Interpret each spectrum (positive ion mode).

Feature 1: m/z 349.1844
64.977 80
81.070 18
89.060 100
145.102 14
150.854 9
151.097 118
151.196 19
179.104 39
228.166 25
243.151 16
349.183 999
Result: Ion formula probably C16H29O8+. Elutes at 21.3 min.
Annotated peaks: 81.070 C6H9+; 89.060 C4H9O2+; 151.097 C6H15O4+; 349.183 C16H29O8+ precursor

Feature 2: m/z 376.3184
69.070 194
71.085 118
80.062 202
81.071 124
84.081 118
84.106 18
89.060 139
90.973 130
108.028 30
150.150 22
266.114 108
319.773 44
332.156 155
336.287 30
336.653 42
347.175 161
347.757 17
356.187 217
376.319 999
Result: Small ions: 89.060 C4H9O2+, 84.081 C5H10N+, 71.085 C5H11+, 69.070 C5H9+. Often a marker: 89.060 (polyethylene glycol unit), 84.081 (lysine or pipecolate immonium); isomers are possible. Elutes at 21.3 min.

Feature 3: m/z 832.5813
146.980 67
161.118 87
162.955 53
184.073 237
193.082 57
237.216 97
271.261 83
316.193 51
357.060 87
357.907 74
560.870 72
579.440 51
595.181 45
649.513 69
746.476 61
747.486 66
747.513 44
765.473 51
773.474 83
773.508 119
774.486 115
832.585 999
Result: Ion formula probably C46H84NNaO8P+. Elutes at 21.3 min.

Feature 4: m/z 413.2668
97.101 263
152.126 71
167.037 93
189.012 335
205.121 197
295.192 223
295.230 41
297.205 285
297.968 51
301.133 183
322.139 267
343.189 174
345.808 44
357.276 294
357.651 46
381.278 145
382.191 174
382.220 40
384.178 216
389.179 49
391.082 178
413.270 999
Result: Small ions: 97.101 C7H13+. Elutes at 21.3 min.

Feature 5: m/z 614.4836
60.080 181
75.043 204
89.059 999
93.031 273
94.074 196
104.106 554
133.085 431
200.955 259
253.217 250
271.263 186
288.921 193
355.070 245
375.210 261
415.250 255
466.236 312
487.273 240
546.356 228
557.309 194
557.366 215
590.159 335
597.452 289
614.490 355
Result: Ion formula probably C31H68NO10+. Elutes at 21.4 min.

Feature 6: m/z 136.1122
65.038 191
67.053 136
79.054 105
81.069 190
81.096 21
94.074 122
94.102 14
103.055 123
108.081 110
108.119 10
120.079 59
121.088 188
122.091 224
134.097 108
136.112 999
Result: The ion is C9H14N+. Elutes at 21.4 min.

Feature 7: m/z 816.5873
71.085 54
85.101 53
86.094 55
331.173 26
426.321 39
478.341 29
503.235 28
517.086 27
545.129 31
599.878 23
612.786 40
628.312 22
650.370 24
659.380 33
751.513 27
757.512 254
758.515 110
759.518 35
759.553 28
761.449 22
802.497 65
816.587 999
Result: Ion C46H84NNaO7P+, likely [M+Na]+ of C46H84NO7P; structure open. Elutes at 21.4 min.

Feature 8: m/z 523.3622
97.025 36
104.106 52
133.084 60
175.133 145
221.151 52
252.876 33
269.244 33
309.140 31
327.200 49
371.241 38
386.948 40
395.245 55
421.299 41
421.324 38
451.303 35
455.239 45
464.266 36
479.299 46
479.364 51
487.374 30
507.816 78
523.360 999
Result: Ion formula probably C30H51O7+. This scan alone may not settle the call. Elutes at 21.4 min.

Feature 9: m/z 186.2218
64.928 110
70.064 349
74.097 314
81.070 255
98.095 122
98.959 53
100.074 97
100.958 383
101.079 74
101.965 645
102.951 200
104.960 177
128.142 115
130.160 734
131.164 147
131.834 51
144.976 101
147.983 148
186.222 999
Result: The ion is C12H28N+. Elutes at 21.5 min.

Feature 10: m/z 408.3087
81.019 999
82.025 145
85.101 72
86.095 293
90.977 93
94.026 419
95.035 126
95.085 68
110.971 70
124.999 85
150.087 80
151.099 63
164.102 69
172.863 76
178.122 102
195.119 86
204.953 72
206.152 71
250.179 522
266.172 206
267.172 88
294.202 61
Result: Tentative formulas, best first: C24H42NO4+, score 0.24. Small ions: 95.085 C7H11+, 95.035 C3H3N4+, 85.101 C6H13+. Elutes at 21.5 min.

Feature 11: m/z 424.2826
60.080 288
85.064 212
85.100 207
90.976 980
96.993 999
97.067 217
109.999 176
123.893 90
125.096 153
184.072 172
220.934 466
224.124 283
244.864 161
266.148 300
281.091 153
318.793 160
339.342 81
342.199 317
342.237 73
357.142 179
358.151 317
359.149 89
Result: Small ions: 125.096 C8H13O+, 60.080 C3H10N+. Elutes at 21.5 min.

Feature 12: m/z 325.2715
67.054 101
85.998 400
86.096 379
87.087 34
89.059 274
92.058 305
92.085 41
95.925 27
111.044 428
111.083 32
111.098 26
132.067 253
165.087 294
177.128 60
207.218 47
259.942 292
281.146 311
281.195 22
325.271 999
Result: Small ions: 89.059 C4H9O2+, 86.096 C5H12N+, 67.054 C5H7+. Often a marker: 89.059 (polyethylene glycol unit), 86.096 (leucine or isoleucine immonium); isomers are possible. Elutes at 21.6 min.

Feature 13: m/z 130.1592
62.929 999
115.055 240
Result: The ion is C8H20N+. Much of the strong signal is not assigned to this ion. Elutes at 21.7 min.

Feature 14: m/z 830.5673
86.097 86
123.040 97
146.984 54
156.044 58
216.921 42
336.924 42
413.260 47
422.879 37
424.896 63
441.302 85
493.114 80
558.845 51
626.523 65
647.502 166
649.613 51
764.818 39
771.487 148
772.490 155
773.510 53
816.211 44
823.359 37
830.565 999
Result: Ion C46H82NNaO8P+, likely [M+Na]+ of C46H82NO8P; structure open. Class: Glycerophospholipids. Elutes at 21.7 min.
Annotated peaks: 86.097 C5H12N+; 146.984 C4H4O4P+; 156.044 C10H6NO+; 772.490 C42H72NNaO8P+ (loss of C4H10); 773.510 C43H75NaO8P+ (loss of C3H7N); 830.565 C46H82NNaO8P+ precursor

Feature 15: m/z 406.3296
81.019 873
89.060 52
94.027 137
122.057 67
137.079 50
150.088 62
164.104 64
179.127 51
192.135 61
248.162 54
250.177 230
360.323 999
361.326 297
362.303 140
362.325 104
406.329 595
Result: Mass differences fit CH2O2 to 360.323. Small ions: 89.060 C4H9O2+. Elutes at 21.7 min.

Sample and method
Sample origin: Homo sapiens
Mass spectrometer: 6540 Q-TOF LC/MS
Study design: Human MAIT cells from healthy donors were stimulated for 16 h with cytokines (IL-12/IL-18), anti-CD3/CD28 antibodies or both, and compared with unstimulated cells. The study asks how TCR-dependent and TCR-independent stimulation change the intracellular metabolome.
Material: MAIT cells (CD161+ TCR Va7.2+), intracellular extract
Treatment: IL-12/IL-18 cytokines
Time: 16 h
Dataset: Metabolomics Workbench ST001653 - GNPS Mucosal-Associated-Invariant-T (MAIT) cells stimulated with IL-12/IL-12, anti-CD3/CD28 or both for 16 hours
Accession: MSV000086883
